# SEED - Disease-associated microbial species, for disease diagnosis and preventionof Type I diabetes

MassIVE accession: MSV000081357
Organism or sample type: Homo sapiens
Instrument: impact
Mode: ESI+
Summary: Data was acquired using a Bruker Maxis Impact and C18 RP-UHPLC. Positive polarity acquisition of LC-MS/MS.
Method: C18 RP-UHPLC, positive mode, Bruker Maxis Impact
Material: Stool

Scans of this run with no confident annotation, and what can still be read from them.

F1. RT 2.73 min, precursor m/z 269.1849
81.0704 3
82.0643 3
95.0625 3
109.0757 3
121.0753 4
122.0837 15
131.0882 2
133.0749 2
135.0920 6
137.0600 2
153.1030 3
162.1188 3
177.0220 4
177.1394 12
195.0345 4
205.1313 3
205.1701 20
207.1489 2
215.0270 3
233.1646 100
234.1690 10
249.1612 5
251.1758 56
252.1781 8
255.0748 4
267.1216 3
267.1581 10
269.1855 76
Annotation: Precursor loses H2O to 251.1758, 2 H2O to 233.1646, CH2O2 + H2O to 205.1701. Tentative formulas, best first: C14H25N2O3+, score 0.82. Top candidate: [M+H]+ of C14H24N2O3. Under C14H25N2O3+: main product ions: 251.1758 C14H23N2O2+, 233.1646 C14H21N2O+, 205.1701 C13H21N2+, 177.1394 C11H17N2+, 135.0920 C8H11N2+, 121.0753 C7H9N2+.

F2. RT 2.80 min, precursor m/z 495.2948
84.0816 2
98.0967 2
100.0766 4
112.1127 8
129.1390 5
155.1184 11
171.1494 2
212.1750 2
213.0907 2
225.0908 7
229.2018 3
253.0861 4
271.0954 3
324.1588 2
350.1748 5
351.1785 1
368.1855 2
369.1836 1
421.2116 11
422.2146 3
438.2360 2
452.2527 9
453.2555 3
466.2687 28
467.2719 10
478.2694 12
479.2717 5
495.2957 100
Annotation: Likely formula C28H38N4O4 ([M+H]+, ion C28H39N4O4+). Likely class: Macrolactams.
Fragment ions: 495.2957 C28H39N4O4+ precursor; 478.2694 C28H36N3O4+; 466.2687 C27H36N3O4+; 452.2527 C26H34N3O4+; 438.2360 C25H32N3O4+; 421.2116 C25H29N2O4+; 368.1855 C22H26NO4+; 350.1748 C22H24NO3+; 324.1588 C20H22NO3+; 271.0954 C16H15O4+; 253.0861 C16H13O3+; 229.2018 C11H25N4O+; 212.1750 C11H22N3O+; 171.1494 C9H19N2O+; 155.1184 C8H15N2O+; 129.1390 C7H17N2+; 112.1127 C7H14N+; 100.0766 C5H10NO+; 98.0967 C6H12N+; 84.0816 C5H10N+
Possible structures for C28H38N4O4 [M+H]+ (probability): O=C1CC2NCCCNCCCCN(CCCN1)C(=O)CCc1ccc(O)c(c1)Oc1ccc2cc1 (in silico), p=17%; not listed, p=83%

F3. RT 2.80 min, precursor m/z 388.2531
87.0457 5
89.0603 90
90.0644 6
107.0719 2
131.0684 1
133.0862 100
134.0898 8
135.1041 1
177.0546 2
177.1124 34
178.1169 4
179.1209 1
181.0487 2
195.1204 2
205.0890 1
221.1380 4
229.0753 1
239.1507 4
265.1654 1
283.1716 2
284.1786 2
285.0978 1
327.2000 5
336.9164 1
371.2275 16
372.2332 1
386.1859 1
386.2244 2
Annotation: [M+NH4]+ of C16H34O9, probably Octaethylene glycol, OCCOCCOCCOCCOCCOCCOCCOCCO.
Fragment ions: 371.2275 C16H35O9+; 327.2000 C14H31O8+ from *OCCOCCOCCOCCOCCOCCOCCO; 177.1124 C8H17O4+ from *CCOCCOCCOCCO; 133.0862 C6H13O3+ from *CCOCCOCCO; 89.0603 C4H9O2+ from *CCOCCO; 87.0457 C4H7O2+
Possible structures for C16H34O9 [M+NH4]+ (probability): Octaethylene glycol, OCCOCCOCCOCCOCCOCCOCCOCCO, p=88%; not listed, p=12%

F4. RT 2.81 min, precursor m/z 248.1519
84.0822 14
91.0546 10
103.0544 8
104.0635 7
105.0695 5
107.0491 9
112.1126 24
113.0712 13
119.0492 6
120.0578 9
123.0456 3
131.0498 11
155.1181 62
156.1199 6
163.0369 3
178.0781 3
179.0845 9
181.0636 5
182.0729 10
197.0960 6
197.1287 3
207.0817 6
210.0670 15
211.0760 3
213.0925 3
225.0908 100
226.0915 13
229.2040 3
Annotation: Ion formula probably C11H22NO5+. This scan alone may not settle the call. Some main peaks are unassigned, so the spectrum may be mixed.

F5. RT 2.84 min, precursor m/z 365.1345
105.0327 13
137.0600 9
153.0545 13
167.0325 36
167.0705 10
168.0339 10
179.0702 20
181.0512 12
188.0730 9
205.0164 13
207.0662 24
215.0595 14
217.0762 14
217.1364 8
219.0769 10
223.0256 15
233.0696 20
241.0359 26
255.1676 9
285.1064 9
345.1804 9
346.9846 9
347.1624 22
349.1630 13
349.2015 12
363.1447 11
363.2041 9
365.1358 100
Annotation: Precursor loses C6H10O4 to 219.0769. Tentative formulas, best first: C17H21N2O7+, score 0.21.

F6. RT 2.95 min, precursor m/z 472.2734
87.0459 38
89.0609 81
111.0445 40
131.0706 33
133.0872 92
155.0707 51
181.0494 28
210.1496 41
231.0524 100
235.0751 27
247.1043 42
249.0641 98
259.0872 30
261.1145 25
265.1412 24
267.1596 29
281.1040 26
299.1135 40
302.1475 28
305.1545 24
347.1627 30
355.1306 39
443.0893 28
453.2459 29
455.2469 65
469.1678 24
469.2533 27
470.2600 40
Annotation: Ion formula probably C20H42NO11+. This scan alone may not settle the call.
Fragment ions: 455.2469 C20H39O11+; 302.1475 C10H24NO9+; 235.0751 C16H11O2+; 231.0524 C9H11O7+; 210.1496 C12H20NO2+; 181.0494 C9H9O4+; 155.0707 C8H11O3+; 133.0872 C6H13O3+; 131.0706 C6H11O3+; 111.0445 C6H7O2+; 89.0609 C4H9O2+; 87.0459 C4H7O2+

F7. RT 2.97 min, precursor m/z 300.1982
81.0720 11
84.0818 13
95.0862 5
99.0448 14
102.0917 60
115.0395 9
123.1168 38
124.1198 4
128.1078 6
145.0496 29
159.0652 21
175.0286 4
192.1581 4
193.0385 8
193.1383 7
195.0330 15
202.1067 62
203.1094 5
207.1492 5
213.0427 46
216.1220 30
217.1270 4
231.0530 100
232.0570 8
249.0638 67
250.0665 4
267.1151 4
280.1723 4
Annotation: Small ions: 84.0818 C5H10N+, 81.0720 C6H9+.

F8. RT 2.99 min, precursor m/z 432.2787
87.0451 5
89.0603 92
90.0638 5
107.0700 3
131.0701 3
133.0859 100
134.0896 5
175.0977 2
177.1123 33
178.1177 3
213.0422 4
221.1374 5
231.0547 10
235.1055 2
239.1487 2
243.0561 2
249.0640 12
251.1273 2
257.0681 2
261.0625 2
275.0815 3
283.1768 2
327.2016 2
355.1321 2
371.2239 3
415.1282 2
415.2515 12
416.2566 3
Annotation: [M+NH4]+ of C18H38O10, probably Nonaethylene glycol, OCCOCCOCCOCCOCCOCCOCCOCCOCCO.
Fragment ions: 415.2515 C18H39O10+; 221.1374 C10H21O5+ from *CCOCCOCCOCCOCCO; 177.1123 C8H17O4+ from *CCOCCOCCOCCO; 133.0859 C6H13O3+ from *CCOCCOCCO; 89.0603 C4H9O2+ from *CCOCCO; 87.0451 C4H7O2+
Possible structures for C18H38O10 [M+NH4]+ (probability): Nonaethylene glycol, OCCOCCOCCOCCOCCOCCOCCOCCOCCO, p=86%; not listed, p=14%

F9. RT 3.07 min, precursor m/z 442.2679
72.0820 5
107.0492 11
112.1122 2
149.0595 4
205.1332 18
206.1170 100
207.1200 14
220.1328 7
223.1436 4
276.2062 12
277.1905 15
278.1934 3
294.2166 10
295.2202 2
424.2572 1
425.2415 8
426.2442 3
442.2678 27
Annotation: Likely formula C25H35N3O4 ([M+H]+, ion C25H36N3O4+). Likely class: Phenols.
Fragment ions: 442.2678 C25H36N3O4+ precursor; 425.2415 C25H33N2O4+; 294.2166 C16H28N3O2+; 277.1905 C16H25N2O2+; 223.1436 C12H19N2O2+; 205.1332 C12H17N2O+; 149.0595 C9H9O2+; 107.0492 C7H7O+; 72.0820 C4H10N+
Possible structures for C25H35N3O4 [M+H]+ (probability): NCCCCN(CCCNC(=O)CCc1ccc(O)cc1)C(=O)CCc1ccc(O)cc1 (in silico), p=11%; O=C(CCc1ccc(O)cc1)NCCCCNCCCNC(=O)CCc1ccc(O)cc1 (in silico), p=5%; not listed, p=84%

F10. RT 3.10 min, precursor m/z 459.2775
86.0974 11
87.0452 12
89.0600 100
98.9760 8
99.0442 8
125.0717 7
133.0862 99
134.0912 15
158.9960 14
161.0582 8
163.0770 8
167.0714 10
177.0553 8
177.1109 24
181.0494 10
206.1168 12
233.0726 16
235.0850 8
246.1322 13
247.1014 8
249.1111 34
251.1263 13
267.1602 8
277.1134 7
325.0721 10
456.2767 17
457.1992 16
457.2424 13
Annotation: Small ions: 89.0600 C4H9O2+, 87.0452 C4H7O2+, 86.0974 C5H12N+.

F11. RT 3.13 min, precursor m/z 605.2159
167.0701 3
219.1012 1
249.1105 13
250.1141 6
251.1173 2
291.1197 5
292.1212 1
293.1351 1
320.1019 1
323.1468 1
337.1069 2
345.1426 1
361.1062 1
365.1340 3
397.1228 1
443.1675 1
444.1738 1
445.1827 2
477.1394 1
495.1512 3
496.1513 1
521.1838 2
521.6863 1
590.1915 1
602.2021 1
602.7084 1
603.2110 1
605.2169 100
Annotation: [M+Na]+ of C28H38O13; a weak lead is COc1cc(C2c3c(cc(OC)c(OC)c3O)CC(CO)C2COC2OC(CO)C(O)C(O)C2O)cc(OC)c1O or something close to it.
Fragment ions: 605.2169 C28H38NaO13+ precursor; 443.1675 C22H28NaO8+; 345.1426 C12H25O11+; 337.1069 C18H18NaO5+
Possible structures for C28H38O13 [M+Na]+ (probability): Lyoniresinol 9'-glucoside, COc1cc(C2c3c(cc(OC)c(O)c3OC)CC(CO)C2COC2OC(CO)C(O)C(O)C2O)cc(OC)c1O, p=30%; Lyoniresinol 9-glucoside, COc1cc(C2c3c(cc(OC)c(O)c3OC)CC(COC3OC(CO)C(O)C(O)C3O)C2CO)cc(OC)c1O, p=13%; COc1cc(C2c3c(cc(OC)c(OC)c3O)CC(CO)C2COC2OC(CO)C(O)C(O)C2O)cc(OC)c1O, p=8%; COc1cc(C2c3cc(OC)c(OC4OC(CO)C(O)C(O)C4O)c(OC)c3CC(CO)C2CO)cc(OC)c1O, p=8%; not listed, p=41%

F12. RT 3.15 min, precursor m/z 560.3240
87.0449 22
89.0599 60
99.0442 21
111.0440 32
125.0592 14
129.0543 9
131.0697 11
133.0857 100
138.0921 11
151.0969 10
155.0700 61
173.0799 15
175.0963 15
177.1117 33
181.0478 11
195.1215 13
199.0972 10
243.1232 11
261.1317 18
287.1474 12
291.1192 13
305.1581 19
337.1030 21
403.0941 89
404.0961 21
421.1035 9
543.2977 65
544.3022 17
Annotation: Likely formula C24H46O13 ([M+NH4]+, ion C24H50NO13+). This scan alone may not settle the call.
Fragment ions: 543.2977 C24H47O13+; 337.1030 C9H21O13+; 243.1232 C12H19O5+; 199.0972 C10H15O4+; 195.1215 C8H19O5+; 177.1117 C8H17O4+; 175.0963 C8H15O4+; 173.0799 C8H13O4+; 155.0700 C8H11O3+; 151.0969 C6H15O4+; 133.0857 C6H13O3+; 131.0697 C6H11O3+; 129.0543 C6H9O3+; 125.0592 C7H9O2+; 111.0440 C6H7O2+; 99.0442 C5H7O2+; 89.0599 C4H9O2+; 87.0449 C4H7O2+

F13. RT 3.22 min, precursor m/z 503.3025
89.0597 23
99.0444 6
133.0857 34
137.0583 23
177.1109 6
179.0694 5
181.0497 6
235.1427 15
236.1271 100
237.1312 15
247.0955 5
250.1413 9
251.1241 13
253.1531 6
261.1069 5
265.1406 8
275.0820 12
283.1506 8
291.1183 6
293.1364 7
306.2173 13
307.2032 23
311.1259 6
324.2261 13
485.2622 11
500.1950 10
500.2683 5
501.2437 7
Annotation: [M+H]+ of C22H46O12, probably undecaethylene glycol, OCCOCCOCCOCCOCCOCCOCCOCCOCCOCCOCCO. Likely class: Organooxygen compounds. This scan alone may not settle the call.
Fragment ions: 247.0955 C14H15O4+; 181.0497 C9H9O4+; 179.0694 C10H11O3+; 177.1109 C8H17O4+ from *CCOCCOCCOCCO; 133.0857 C6H13O3+ from *CCOCCOCCO; 99.0444 C5H7O2+; 89.0597 C4H9O2+ from *CCOCCO
Possible structures for C22H46O12 [M+H]+ (probability): undecaethylene glycol, OCCOCCOCCOCCOCCOCCOCCOCCOCCOCCOCCO, p=79%; not listed, p=21%

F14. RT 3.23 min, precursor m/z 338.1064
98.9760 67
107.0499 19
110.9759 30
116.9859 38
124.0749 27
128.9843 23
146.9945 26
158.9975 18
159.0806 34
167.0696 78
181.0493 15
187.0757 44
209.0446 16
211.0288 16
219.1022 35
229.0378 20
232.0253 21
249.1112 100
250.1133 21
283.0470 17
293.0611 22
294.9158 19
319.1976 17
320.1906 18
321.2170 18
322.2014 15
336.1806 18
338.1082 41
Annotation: Probably not a sample metabolite as such: calcium adduct ion, CaC12H26O6S+.

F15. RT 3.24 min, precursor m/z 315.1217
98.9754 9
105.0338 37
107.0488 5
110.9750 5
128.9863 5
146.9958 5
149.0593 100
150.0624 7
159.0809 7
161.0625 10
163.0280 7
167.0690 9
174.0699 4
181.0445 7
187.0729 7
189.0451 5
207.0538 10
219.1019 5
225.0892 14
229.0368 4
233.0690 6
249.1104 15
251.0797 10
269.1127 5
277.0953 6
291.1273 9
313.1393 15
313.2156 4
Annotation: Tentatively Diethylene glycol dibenzoate, O=C(OCCOCCOC(=O)c1ccccc1)c1ccccc1 (C18H18O5, [M+H]+). This scan alone may not settle the call.
Fragment ions: 219.1019 C13H15O3+; 159.0809 C11H11O+; 149.0593 C9H9O2+; 107.0488 C7H7O+; 105.0338 C7H5O+
Possible structures for C18H18O5 [M+H]+ (probability): Diethylene glycol dibenzoate, O=C(OCCOCCOC(=O)c1ccccc1)c1ccccc1, p=66%; not listed, p=34%

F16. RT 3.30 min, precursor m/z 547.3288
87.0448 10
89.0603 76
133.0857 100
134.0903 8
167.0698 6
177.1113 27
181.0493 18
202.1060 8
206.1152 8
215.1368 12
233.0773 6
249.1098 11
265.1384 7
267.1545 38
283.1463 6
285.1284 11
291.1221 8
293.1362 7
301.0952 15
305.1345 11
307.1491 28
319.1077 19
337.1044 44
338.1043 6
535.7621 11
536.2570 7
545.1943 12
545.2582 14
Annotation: [M+H]+ of C24H50O13, probably dodecaethylene glycol, OCCOCCOCCOCCOCCOCCOCCOCCOCCOCCOCCOCCO.

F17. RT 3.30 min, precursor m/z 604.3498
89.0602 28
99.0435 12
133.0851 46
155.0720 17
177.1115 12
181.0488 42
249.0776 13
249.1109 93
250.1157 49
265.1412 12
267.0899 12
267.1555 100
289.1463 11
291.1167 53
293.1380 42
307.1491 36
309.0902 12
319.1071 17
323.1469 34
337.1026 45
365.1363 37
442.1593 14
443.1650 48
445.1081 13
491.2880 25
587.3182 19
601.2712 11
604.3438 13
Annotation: Likely formula C26H50O14 ([M+NH4]+, ion C26H54NO14+). This scan alone may not settle the call.
Fragment ions: 491.2880 C24H43O10+; 337.1026 C9H21O13+; 307.1491 C24H19+; 293.1380 C16H21O5+; 291.1167 C23H15+; 289.1463 C17H21O4+; 249.1109 C14H17O4+; 249.0776 C13H13O5+; 181.0488 C9H9O4+; 177.1115 C8H17O4+; 155.0720 C8H11O3+; 133.0851 C6H13O3+; 99.0435 C5H7O2+; 89.0602 C4H9O2+

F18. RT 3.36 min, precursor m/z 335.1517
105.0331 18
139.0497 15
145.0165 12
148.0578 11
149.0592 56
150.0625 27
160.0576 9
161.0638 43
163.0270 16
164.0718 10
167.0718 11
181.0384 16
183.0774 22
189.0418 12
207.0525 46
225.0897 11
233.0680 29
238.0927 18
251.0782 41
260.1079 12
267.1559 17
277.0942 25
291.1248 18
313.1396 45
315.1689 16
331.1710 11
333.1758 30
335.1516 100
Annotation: Probably not a sample metabolite as such: calcium adduct ion, CaC15H25N3O3+.

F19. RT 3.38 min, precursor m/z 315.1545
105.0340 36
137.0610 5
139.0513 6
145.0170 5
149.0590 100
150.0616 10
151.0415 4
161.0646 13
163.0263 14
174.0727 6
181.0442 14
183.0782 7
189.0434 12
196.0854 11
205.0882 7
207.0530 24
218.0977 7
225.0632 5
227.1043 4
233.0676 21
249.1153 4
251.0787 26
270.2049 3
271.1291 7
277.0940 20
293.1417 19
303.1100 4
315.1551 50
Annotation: Ion formula probably C17H24NaO4+.
